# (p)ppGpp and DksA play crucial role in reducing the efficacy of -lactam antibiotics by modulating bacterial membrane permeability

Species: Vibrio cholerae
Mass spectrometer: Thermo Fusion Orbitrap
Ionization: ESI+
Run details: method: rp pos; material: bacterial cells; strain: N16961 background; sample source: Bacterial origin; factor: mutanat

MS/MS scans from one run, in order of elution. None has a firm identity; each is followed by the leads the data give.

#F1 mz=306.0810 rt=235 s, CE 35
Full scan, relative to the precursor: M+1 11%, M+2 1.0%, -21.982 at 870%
INTENSE [40-100%] | 174.0392 [C5H5N5NaO+]
MODERATE [10-40%] | 306.0820 [C10H13N5NaO5+ (precursor)]
ID: C10H13N5NaO5+; most likely C10H13N5O5 as [M+Na]+. No structure assigned.
Chance of each structure for C10H13N5O5 [M+Na]+: Guanosine, Nc1nc2c(ncn2C2OC(CO)C(O)C2O)c(=O)[nH]1 (0.47) | Crotonoside, Nc1nc(O)nc2c1ncn2C1OC(CO)C(O)C1O (0.03) | something else (0.50)

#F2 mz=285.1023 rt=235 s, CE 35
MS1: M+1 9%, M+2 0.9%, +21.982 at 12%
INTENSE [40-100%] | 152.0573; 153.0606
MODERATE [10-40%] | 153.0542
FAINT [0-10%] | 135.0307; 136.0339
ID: C10H14N5O5+; most likely C10H13N5O5 as [M+H]+. No structure assigned. The selected precursor is its M+1 isotope peak.

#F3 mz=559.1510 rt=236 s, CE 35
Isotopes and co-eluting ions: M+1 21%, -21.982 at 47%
INTENSE [40-100%] | 291.0708; 159.0282 [C5H4N4NaO+]
MODERATE [10-40%] | 149.9947; 150.0038; 515.8922; 419.2028; 296.0502 [C9H11N3NaO7+]; 257.1418 [C14H17N4O+]; 66.0238; 164.0465 [C7H6N3O2+]
ID: Tentatively Inosine, O=c1nc[nH]c2c1ncn2C1OC(CO)C(O)C1O (C10H12N4O5, [2M+Na]+). Another ion of the same compound would help confirm this.

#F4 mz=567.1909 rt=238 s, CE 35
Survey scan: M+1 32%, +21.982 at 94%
INTENSE [40-100%] | 152.0572 [C5H6N5O+]
MODERATE [10-40%] | 68.9705; 156.8761; 343.1111 [C9H19N4O10+]; 127.8528; 212.9299; 238.9203
ID: Composition C20H27N10O10+; not identified further. A better scan would help confirm this.
Chance of each structure for C10H13N5O5 [2M+H]+: Guanosine, Nc1nc2c(ncn2C2OC(CO)C(O)C2O)c(=O)[nH]1 (0.30) | Crotonoside, Nc1nc(O)nc2c1ncn2C1OC(CO)C(O)C1O (0.03) | something else (0.67)

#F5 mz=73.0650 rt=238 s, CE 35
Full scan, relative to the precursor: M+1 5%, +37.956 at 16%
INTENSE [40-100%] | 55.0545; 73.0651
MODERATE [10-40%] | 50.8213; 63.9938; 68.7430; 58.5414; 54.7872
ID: Composition C4H9O+; not identified further. A better scan would help confirm this.

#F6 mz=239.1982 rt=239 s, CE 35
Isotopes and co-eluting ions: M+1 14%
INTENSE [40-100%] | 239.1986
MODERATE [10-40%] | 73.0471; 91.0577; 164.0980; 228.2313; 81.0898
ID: Likely siloxane background ion. A better scan would help confirm this.

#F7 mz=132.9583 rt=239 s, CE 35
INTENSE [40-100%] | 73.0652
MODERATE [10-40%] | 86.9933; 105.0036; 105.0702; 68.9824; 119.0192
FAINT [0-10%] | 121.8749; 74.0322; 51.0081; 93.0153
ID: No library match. No formula scored well. The spectrum may be mixed.

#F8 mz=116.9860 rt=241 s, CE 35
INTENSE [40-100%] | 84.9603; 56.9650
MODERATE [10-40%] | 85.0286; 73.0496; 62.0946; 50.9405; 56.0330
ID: Likely inorganic or metal-containing ion. A better scan would help confirm this.

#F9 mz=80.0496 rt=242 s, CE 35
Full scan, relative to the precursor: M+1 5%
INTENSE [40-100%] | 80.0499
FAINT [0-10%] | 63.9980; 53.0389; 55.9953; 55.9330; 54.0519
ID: Tentative composition C5H6N+.

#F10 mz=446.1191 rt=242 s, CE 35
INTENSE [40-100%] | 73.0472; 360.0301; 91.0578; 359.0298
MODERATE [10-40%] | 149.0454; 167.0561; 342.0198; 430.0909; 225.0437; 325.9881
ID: Likely siloxane background ion.

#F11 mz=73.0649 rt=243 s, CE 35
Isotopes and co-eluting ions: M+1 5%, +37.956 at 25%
INTENSE [40-100%] | 55.0544 [C4H7+ loss of H2O]; 73.0651 [C4H9O+ (precursor)]
MODERATE [10-40%] | 60.9658; 57.8143
ID: Tentative composition C4H9O+.
Chance of each structure for C4H8O [M+H]+: 2-methylpropanal, CC(C)C=O (0.14) | Butanone, CCC(C)=O (0.07) | something else (0.79)

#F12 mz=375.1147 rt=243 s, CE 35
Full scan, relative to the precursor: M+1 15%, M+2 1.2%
INTENSE [40-100%] | 128.0460 [C4H6N3O2+]; 110.0354 [C4H4N3O+]; 243.0732 [C8H11N4O5+ from *n1cnc(C(=O)NC(CC(=O)O)C(=O)O)c1N]
FAINT [0-10%] | 225.0621
ID: Likely Nc1c(C(=O)NC(CC(=O)O)C(=O)O)ncn1C1OC(CO)C(O)C1O (C13H18N4O9, [M+H]+).
Chance of each structure for C13H18N4O9 [M+H]+: Nc1c(C(=O)NC(CC(=O)O)C(=O)O)ncn1C1OC(CO)C(O)C1O (0.74) | something else (0.26)

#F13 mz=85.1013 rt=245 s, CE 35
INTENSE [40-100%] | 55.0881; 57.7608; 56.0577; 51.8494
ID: Tentative composition C6H13+. A better scan would help confirm this. Some main peaks are unassigned, so the spectrum may be mixed. The spectrum may be mixed.

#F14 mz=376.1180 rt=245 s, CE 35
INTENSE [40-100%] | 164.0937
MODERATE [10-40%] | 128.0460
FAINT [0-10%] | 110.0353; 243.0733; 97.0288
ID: Composition C13H19N4O9+; not identified further. The selected precursor is its M+1 isotope peak. The spectrum may be mixed.

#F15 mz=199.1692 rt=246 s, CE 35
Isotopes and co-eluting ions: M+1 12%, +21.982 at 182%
INTENSE [40-100%] | 69.0703 [C5H9+]
MODERATE [10-40%] | 111.1174 [C8H15+ loss of C4H8O2]; 55.0546 [C4H7+]; 84.0449
FAINT [0-10%] | 110.0717; 74.0967; 156.0771; 57.0701 [C4H9+]; 184.9694; 174.9852
ID: C12H23O2+; most likely C12H22O2 as [M+H]+. No structure assigned.
